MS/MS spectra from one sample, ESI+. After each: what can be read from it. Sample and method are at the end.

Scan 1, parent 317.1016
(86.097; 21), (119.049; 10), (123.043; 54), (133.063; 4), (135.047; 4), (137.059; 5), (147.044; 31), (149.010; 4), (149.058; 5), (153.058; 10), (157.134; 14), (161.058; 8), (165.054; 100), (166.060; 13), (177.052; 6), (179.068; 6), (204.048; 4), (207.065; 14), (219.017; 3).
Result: Fragments with one fitting formula: 157.134 C8H17N2O+, 86.097 C5H12N+. No formula scored well. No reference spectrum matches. Observed at 177 s.

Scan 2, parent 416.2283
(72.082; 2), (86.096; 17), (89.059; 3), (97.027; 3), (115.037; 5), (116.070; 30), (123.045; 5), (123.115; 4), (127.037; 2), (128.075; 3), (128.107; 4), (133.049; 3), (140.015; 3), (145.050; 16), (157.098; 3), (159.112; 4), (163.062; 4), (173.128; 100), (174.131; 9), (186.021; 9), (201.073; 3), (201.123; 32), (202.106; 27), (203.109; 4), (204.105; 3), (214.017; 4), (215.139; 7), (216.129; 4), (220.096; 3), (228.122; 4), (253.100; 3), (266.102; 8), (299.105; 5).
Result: Composition C20H34NO8+; not identified further. A better scan would help confirm this. Some main peaks are unassigned, so the spectrum may be mixed. Observed at 179 s.

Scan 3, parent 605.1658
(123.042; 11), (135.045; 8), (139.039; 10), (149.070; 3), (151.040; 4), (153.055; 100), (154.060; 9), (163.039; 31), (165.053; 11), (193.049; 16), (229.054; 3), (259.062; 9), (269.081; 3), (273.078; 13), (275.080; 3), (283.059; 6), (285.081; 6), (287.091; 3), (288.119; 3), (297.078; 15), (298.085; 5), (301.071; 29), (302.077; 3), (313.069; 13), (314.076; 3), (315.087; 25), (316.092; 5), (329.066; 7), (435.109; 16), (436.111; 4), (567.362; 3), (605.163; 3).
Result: Ion C32H29O12+, likely [M+H]+ of C32H28O12; structure open. Likely class: Flavonoids. Observed at 180 s.
Annotated peaks: m/z 135.045 C8H7O2+; m/z 139.039 C7H7O3+; m/z 151.040 C8H7O3+; m/z 153.055 C8H9O3+; m/z 163.039 C9H7O3+; m/z 193.049 C10H9O4+; m/z 283.059 C16H11O5+; m/z 285.081 C9H17O10+; m/z 301.071 C16H13O6+; m/z 313.069 C17H13O6+; m/z 315.087 C17H15O6+; m/z 329.066 C17H13O7+; m/z 605.163 C32H29O12+ precursor

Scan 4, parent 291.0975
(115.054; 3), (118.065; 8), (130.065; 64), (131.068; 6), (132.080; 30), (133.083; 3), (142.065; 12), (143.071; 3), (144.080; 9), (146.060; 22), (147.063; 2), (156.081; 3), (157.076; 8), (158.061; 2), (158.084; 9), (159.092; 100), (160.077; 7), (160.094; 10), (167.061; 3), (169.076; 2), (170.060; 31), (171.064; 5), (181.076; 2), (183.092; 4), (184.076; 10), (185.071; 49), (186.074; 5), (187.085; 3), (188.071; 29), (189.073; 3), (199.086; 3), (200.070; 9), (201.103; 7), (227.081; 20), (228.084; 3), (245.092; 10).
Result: Tentatively Malonyltryptophan, O=C(O)CC(=O)NC(Cc1c[nH]c2ccccc12)C(=O)O (C14H14N2O5, [M+H]+). Likely class: Carboxylic acids and derivatives. Observed at 187 s.
Chance of each structure for C14H14N2O5 [M+H]+: Malonyltryptophan, O=C(O)CC(=O)NC(Cc1c[nH]c2ccccc12)C(=O)O: 67%; other: 33%
Annotated peaks: m/z 118.065 C8H8N+ (loss of C6H7NO5); m/z 130.065 C9H8N+ (loss of C5H7NO5); m/z 132.080 C9H10N+ (loss of C5H5NO5); m/z 142.065 C10H8N+ (loss of C4H7NO5); m/z 144.080 C10H10N+ (loss of C4H5NO5); m/z 146.060 C9H8NO+ (loss of C5H7NO4); m/z 157.076 C10H9N2+ (loss of C4H6O5); m/z 159.092 C10H11N2+ (loss of C4H4O5); m/z 170.060 C11H8NO+ (loss of C3H7NO4); m/z 183.092 C12H11N2+ (loss of C2H4O5); m/z 184.076 C12H10NO+ (loss of C2H5NO4); m/z 185.071 C11H9N2O+ (loss of C3H6O4); m/z 188.071 C11H10NO2+ (loss of C3H5NO3); m/z 200.070 C12H10NO2+ (loss of C2H5NO3); m/z 201.103 C12H13N2O+ (loss of C2H2O4); m/z 227.081 C13H11N2O2+ (loss of CH2O2 + H2O); m/z 245.092 C13H13N2O3+ (loss of CH2O2)

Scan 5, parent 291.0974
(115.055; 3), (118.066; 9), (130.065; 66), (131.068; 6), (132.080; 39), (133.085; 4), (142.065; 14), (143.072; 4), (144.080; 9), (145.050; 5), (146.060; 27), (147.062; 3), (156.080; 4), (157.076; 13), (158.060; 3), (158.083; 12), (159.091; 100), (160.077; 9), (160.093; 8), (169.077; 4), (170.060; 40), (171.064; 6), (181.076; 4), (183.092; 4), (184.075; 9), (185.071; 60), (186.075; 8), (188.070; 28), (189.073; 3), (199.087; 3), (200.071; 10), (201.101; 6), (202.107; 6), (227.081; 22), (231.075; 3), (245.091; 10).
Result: Tentatively Malonyltryptophan, O=C(O)CC(=O)NC(Cc1c[nH]c2ccccc12)C(=O)O (C14H14N2O5, [M+H]+). Likely class: Carboxylic acids and derivatives. Observed at 189 s.
Chance of each structure for C14H14N2O5 [M+H]+: Malonyltryptophan, O=C(O)CC(=O)NC(Cc1c[nH]c2ccccc12)C(=O)O: 66%; other: 34%
Annotated peaks: m/z 118.066 C8H8N+ (loss of C6H7NO5); m/z 130.065 C9H8N+ (loss of C5H7NO5); m/z 132.080 C9H10N+ (loss of C5H5NO5); m/z 142.065 C10H8N+ (loss of C4H7NO5); m/z 144.080 C10H10N+ (loss of C4H5NO5); m/z 145.050 C6H9O4+ (loss of C8H6N2O); m/z 146.060 C9H8NO+ (loss of C5H7NO4); m/z 156.080 C11H10N+ (loss of C3H5NO5); m/z 157.076 C10H9N2+ (loss of C4H6O5); m/z 158.083 C10H10N2+•; m/z 159.091 C10H11N2+ (loss of C4H4O5); m/z 170.060 C11H8NO+ (loss of C3H7NO4); m/z 181.076 C12H9N2+ (loss of C2H6O5); m/z 184.075 C12H10NO+ (loss of C2H5NO4); m/z 185.071 C11H9N2O+ (loss of C3H6O4); m/z 188.070 C11H10NO2+ (loss of C3H5NO3); m/z 200.071 C12H10NO2+ (loss of C2H5NO3); m/z 201.101 C12H13N2O+ (loss of C2H2O4); m/z 227.081 C13H11N2O2+ (loss of CH2O2 + H2O); m/z 245.091 C13H13N2O3+ (loss of CH2O2)

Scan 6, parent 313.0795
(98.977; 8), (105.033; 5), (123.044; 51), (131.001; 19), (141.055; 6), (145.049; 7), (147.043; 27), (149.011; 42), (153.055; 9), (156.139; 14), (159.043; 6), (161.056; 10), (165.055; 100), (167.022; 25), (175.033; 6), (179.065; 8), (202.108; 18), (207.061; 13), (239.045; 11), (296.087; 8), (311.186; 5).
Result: Tentative composition C14H14N2NaO5+. This ion alone may not settle the call. Observed at 189 s.
Annotated peaks: m/z 105.033 C7H5O+; m/z 123.044 C7H7O2+ (loss of C7H7N2NaO3); m/z 141.055 C7H9O3+ (loss of C7H5N2NaO2); m/z 145.049 C6H9O4+ (loss of C8H5N2NaO); m/z 147.043 C9H7O2+ (loss of C5H7N2NaO3); m/z 161.056 C8H10NaO2+ (loss of C6H4N2O3); m/z 165.055 C9H9O3+ (loss of C5H5N2NaO2); m/z 175.033 C3H8N2NaO5+ (loss of C11H6); m/z 239.045 C13H7N2O3+ (loss of CH7NaO2)

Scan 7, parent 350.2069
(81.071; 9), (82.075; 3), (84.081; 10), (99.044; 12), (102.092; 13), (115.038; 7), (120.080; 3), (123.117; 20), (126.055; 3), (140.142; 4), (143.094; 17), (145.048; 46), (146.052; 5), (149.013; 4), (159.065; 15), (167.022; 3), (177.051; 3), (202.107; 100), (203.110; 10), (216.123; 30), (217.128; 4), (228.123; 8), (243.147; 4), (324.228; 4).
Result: Tentative formulas, best first: C18H28N3O4+ 0.54. The first would be C18H27N3O4 as [M+H]+. Assuming C18H28N3O4+: fragment formulas: 228.123 C11H18NO4+, 216.123 C10H18NO4+, 202.107 C9H16NO4+, 159.065 C7H11O4+, 123.117 C9H15+, 115.038 C5H7O3+, 102.092 C5H12NO+, 99.044 C5H7O2+, 84.081 C5H10N+. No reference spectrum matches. Observed at 191 s.

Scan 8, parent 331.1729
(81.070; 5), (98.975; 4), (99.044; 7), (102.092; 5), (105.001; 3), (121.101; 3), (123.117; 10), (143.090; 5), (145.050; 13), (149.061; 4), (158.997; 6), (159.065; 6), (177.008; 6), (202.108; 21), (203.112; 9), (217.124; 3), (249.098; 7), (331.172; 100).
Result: Composition C14H28NaO7+; not identified further. This ion alone may not settle the call. Observed at 195 s.

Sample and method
Source given for the study: food metagenome
Mass spectrometer: maXis
Extract: ethanol
Method: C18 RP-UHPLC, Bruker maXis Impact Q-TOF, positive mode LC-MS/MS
Material: food and beverage
Data set: Global Foodomics dataset 3500
MassIVE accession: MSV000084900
